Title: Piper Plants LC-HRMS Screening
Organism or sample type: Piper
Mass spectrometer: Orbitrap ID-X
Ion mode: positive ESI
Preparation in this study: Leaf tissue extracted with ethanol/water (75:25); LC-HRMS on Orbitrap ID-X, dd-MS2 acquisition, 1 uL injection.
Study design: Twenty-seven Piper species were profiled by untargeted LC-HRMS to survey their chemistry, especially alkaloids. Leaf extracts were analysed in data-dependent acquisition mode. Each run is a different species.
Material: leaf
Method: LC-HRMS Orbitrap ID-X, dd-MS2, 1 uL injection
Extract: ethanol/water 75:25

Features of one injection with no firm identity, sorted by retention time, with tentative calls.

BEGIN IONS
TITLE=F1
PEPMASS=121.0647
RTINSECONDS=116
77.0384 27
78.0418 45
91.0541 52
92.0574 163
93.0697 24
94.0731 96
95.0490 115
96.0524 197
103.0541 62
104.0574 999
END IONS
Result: The ion is C8H9O+. Much of the strong signal is not assigned to this ion.

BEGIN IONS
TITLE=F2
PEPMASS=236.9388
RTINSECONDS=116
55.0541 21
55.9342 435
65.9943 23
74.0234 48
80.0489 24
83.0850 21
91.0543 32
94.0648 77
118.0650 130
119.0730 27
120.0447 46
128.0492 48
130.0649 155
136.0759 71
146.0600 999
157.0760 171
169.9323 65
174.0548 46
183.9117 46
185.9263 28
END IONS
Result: Reads as inorganic or metal-containing ion. This scan alone may not settle the call.

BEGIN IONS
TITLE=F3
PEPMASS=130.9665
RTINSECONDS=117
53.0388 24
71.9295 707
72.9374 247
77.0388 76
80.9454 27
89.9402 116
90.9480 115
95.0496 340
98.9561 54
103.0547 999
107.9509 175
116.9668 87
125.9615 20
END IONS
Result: Reads as inorganic or metal-containing ion. This scan alone may not settle the call.

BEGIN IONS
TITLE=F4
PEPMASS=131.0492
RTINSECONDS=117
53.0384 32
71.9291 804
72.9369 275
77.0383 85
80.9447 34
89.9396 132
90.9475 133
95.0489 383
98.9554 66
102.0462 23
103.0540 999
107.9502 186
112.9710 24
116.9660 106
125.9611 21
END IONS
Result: The ion is C9H7O+. Much of the strong signal is not assigned to this ion.

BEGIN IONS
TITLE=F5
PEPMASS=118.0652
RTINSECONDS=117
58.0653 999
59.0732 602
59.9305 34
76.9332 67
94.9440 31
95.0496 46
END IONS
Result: The ion is C8H8N+.

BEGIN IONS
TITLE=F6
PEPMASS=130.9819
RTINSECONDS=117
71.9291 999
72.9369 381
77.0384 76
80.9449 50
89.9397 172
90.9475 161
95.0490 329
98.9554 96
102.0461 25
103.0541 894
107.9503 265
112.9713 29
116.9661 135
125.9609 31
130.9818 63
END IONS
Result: Reads as inorganic or metal-containing ion.

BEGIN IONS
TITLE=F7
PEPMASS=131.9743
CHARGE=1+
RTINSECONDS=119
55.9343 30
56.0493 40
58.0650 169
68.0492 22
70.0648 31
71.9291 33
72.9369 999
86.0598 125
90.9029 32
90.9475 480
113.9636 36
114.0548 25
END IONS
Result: Reads as inorganic or metal-containing ion.

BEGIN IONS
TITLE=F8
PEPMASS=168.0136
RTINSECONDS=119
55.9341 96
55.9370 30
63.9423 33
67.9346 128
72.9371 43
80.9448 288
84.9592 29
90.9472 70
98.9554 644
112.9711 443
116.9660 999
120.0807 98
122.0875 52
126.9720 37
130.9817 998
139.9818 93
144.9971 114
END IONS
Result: Reads as inorganic or metal-containing ion.

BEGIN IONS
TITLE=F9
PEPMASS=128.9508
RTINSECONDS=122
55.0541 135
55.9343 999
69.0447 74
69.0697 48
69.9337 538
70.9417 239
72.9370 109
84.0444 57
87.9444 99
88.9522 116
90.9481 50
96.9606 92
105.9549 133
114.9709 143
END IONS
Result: Reads as inorganic or metal-containing ion.

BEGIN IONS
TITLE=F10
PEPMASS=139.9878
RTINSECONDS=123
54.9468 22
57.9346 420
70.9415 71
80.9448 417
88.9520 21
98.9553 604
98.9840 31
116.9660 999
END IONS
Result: Reads as inorganic or metal-containing ion.

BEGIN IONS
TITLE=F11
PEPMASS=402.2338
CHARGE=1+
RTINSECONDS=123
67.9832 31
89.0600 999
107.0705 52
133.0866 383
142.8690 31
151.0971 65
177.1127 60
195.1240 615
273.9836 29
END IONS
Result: Fragments with one fitting formula: 107.0705 C4H11O3+, 89.0600 C4H9O2+.

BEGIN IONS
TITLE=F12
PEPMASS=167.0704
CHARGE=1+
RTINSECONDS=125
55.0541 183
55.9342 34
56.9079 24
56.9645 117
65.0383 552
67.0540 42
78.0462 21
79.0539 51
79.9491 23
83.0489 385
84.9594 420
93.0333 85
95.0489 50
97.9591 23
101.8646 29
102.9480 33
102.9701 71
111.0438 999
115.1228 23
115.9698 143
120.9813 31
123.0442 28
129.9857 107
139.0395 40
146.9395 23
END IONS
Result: C9H11O3+; most likely C9H10O3 as [M+H]+. No structure assigned.
Candidates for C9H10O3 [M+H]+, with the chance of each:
- 3-Ethoxy-4-hydroxybenzaldehyde, CCOc1cc(C=O)ccc1O: 0.11
- something else: 0.89
Peaks:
- 111.0438 = C6H7O2+ (C3H4O lost)
- 95.0489 = C6H7O+ (C3H4O2 lost)
- 93.0333 = C6H5O+ (C3H6O2 lost)
- 83.0489 = C5H7O+ (C4H4O2 lost)
- 79.0539 = C6H7+ (C3H4O3 lost)
- 67.0540 = C5H7+ (C4H4O3 lost)
- 65.0383 = C5H5+ (C4H6O3 lost)
- 55.0541 = C4H7+ (C5H4O3 lost)

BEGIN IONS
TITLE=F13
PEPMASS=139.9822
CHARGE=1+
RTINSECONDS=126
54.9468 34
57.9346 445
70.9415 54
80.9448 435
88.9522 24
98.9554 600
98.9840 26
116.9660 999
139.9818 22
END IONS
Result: Reads as inorganic or metal-containing ion.

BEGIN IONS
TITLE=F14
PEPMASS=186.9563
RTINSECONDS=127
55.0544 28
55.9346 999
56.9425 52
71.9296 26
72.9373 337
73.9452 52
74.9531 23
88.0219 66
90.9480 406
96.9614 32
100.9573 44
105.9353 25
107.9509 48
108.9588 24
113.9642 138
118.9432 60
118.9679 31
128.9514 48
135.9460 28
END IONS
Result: Reads as inorganic or metal-containing ion.

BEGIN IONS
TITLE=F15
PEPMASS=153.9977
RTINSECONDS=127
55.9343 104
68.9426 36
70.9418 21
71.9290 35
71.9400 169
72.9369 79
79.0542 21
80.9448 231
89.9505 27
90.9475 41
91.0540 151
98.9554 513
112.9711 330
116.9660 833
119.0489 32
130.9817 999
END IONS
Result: Reads as inorganic or metal-containing ion.

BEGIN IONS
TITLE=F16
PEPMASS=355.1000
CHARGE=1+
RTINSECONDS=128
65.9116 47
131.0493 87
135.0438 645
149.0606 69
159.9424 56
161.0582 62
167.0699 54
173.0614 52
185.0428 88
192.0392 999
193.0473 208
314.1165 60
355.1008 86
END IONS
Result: Tentatively Leonuriside A, COc1cc(O)cc(OC)c1OC1OC(CO)C(O)C(O)C1O or a related isomer (C14H20O9, [M+Na]+).
Candidates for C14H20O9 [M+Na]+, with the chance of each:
- Leonuriside A, COc1cc(O)cc(OC)c1OC1OC(CO)C(O)C(O)C1O: 0.13
- Koaburaside, COc1cc(OC2OC(CO)C(O)C(O)C2O)cc(OC)c1O: 0.04
- COc1ccc(O)c(OC2OC(CO)C(O)C(O)C2O)c1OC: 0.04
- something else: 0.79
Peaks:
- 355.1008 = precursor
- 193.0473 = C8H10NaO4+ (C6H10O5 lost)
- 192.0392 = C8H9NaO4+•
- 167.0699 = C9H11O3+ (C5H9NaO6 lost)
- 135.0438 = C8H7O2+
- 131.0493 = C9H7O+
